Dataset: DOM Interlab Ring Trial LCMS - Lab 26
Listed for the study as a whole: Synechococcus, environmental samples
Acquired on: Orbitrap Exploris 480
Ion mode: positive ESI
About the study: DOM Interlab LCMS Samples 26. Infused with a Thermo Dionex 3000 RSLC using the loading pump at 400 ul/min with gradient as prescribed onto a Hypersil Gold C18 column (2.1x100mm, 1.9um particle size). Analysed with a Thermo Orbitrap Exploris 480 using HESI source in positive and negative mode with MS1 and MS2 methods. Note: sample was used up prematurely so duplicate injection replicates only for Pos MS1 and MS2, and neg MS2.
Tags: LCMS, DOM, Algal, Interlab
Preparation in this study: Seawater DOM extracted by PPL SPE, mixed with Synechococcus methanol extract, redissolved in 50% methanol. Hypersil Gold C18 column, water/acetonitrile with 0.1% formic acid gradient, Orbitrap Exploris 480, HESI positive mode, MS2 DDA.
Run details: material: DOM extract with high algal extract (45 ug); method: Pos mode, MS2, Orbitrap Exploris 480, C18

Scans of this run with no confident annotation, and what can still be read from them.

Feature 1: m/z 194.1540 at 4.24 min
- intense, above 25% of base peak: 176.1435 [C12H18N+ (loss of H2O)]; 194.1540 [precursor]
- faint, below 5%: 135.0443; 166.1225 [C10H16NO+ (loss of C2H4)]; 176.0706; 176.1071
Identity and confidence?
Best ion formula, uncertain: C12H20NO+. This spectrum alone may not be enough to confirm it. Confidence 0.81.
Possible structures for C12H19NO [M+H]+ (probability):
Etafedrine, CCN(C)C(C)C(O)c1ccccc1 0.21
2-(methylamino)-1-(4-propan-2-ylphenyl)ethanol, CNCC(O)c1ccc(C(C)C)cc1 0.05
something else 0.74

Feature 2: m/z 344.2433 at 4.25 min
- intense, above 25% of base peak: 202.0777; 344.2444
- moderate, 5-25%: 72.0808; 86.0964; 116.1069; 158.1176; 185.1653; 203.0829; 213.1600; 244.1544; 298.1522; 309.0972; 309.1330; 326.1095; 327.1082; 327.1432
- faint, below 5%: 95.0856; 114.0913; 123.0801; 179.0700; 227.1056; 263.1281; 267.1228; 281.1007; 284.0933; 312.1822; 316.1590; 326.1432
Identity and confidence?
Best ion formula, uncertain: C18H34NO5+. This spectrum alone may not be enough to confirm it.

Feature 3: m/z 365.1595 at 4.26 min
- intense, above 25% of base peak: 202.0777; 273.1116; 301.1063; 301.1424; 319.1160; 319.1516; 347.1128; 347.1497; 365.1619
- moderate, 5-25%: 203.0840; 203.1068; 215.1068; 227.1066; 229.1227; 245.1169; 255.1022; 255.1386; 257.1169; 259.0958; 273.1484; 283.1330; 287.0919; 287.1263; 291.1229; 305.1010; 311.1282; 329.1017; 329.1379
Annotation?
Neutral losses: H2O to 347.1497, 2 H2O to 329.1379, 3 H2O to 311.1282, CH2O2 + H2O to 301.1424.
